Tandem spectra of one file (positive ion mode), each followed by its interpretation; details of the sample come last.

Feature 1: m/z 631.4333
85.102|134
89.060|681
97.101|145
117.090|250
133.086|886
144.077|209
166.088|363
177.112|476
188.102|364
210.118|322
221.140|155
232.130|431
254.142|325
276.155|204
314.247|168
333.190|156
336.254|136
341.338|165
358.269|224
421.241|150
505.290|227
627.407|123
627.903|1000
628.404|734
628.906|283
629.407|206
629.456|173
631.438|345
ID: Fragments with one fitting formula: 133.086 C6H13O3+, 97.101 C7H13+, 89.060 C4H9O2+. Often a marker: 133.086 (polyethylene glycol unit), 89.060 (polyethylene glycol unit); isomers are possible. Observed at 478 s.

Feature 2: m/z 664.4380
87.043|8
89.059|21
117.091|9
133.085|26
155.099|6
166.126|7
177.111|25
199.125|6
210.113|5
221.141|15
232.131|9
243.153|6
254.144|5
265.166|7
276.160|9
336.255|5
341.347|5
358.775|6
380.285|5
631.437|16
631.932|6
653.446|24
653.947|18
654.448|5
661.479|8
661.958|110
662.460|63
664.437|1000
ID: Fragments with one fitting formula: 117.091 C6H13O2+, 89.059 C4H9O2+. Often a marker: 89.059 (polyethylene glycol unit); isomers are possible. Observed at 479 s.

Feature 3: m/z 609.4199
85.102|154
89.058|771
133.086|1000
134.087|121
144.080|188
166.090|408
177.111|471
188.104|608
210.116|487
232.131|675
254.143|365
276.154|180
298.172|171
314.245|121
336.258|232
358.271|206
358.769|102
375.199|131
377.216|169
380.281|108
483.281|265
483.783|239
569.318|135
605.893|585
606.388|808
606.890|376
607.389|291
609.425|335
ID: Fragments with one fitting formula: 144.080 C10H10N+, 85.102 C6H13+. Observed at 480 s.

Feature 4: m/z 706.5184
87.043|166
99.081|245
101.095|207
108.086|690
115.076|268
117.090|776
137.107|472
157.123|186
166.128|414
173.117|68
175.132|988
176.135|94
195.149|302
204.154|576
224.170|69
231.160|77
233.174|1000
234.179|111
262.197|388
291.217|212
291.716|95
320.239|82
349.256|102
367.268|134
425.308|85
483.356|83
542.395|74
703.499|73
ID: Fragments with one fitting formula: 173.117 C9H17O3+, 157.123 C9H17O2+, 137.107 C8H13N2+, 87.043 C4H7O2+. Observed at 481 s.

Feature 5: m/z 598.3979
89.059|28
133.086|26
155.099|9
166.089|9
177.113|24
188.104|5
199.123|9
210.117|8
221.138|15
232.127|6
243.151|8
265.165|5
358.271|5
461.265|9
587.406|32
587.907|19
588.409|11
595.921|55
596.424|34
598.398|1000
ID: Fragments with one fitting formula: 133.086 C6H13O3+, 89.059 C4H9O2+. Often a marker: 133.086 (polyethylene glycol unit), 89.059 (polyethylene glycol unit); isomers are possible. Observed at 481 s.

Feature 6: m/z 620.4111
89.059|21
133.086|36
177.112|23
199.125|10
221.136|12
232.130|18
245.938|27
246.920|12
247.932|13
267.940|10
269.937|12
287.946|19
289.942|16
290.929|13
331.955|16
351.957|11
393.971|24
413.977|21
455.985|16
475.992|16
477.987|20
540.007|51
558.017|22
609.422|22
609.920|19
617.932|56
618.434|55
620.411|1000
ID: Fragments with one fitting formula: 133.086 C6H13O3+, 89.059 C4H9O2+. Often a marker: 133.086 (polyethylene glycol unit), 89.059 (polyethylene glycol unit); isomers are possible. Observed at 481 s.

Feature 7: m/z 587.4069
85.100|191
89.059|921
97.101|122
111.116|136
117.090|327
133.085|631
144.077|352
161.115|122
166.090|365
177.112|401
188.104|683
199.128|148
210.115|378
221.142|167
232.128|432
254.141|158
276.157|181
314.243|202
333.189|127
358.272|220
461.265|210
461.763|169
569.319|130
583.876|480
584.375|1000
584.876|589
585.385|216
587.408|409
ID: Fragments with one fitting formula: 144.077 C5H10N3O2+, 111.116 C8H15+, 97.101 C7H13+, 89.059 C4H9O2+, 85.100 C6H13+. Often a marker: 89.059 (polyethylene glycol unit); isomers are possible. Observed at 481 s.

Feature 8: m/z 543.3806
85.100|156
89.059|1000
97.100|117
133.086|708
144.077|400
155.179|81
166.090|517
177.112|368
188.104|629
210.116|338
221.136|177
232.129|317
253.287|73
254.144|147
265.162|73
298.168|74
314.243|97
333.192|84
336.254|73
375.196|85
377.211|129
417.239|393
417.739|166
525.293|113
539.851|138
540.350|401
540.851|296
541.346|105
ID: Fragments with one fitting formula: 155.179 C11H23+, 144.077 C5H10N3O2+, 133.086 C6H13O3+, 89.059 C4H9O2+. Often a marker: 133.086 (polyethylene glycol unit), 89.059 (polyethylene glycol unit); isomers are possible. Observed at 483 s.

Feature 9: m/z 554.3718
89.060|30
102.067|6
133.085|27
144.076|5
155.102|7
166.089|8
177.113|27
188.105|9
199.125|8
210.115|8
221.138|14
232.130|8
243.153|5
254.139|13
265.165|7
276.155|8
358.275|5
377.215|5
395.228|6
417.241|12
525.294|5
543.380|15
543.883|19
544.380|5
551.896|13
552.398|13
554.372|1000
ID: Fragments with one fitting formula: 144.076 C5H10N3O2+, 89.060 C4H9O2+. Often a marker: 89.060 (polyethylene glycol unit); isomers are possible. Observed at 484 s.

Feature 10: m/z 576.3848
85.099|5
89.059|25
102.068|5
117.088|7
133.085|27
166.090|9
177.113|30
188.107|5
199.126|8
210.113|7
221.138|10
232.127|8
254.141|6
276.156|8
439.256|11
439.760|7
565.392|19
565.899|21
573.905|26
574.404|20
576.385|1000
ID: Fragments with one fitting formula: 133.085 C6H13O3+, 89.059 C4H9O2+. Often a marker: 133.085 (polyethylene glycol unit), 89.059 (polyethylene glycol unit); isomers are possible. Observed at 484 s.

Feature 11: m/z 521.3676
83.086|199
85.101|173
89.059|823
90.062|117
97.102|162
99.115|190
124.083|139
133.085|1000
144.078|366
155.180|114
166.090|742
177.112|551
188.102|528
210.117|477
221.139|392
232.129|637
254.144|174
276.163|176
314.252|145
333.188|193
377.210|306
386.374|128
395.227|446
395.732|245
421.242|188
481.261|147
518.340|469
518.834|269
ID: Fragments with one fitting formula: 89.059 C4H9O2+, 85.101 C6H13+. Often a marker: 89.059 (polyethylene glycol unit); isomers are possible. Observed at 484 s.

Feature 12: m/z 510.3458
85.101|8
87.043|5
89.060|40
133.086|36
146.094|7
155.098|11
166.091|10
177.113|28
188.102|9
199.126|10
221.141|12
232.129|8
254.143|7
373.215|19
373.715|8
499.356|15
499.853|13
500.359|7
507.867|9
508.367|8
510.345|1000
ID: Tentative composition C25H54NO5P2+. A better scan would help confirm this. Observed at 485 s.

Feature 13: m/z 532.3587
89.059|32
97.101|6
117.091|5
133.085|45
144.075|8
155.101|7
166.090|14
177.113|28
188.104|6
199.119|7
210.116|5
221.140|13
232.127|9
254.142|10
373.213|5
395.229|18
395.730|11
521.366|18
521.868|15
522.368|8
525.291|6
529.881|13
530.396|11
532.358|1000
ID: Fragments with one fitting formula: 117.091 C6H13O2+, 97.101 C7H13+, 89.059 C4H9O2+. Often a marker: 89.059 (polyethylene glycol unit); isomers are possible. Observed at 486 s.

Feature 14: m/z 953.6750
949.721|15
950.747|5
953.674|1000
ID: Tentative composition C48H98NaO16+. This ion alone may not settle the call. Observed at 486 s.

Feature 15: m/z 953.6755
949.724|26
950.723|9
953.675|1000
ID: Tentative composition C48H98NaO16+. This ion alone may not settle the call. Observed at 486 s.
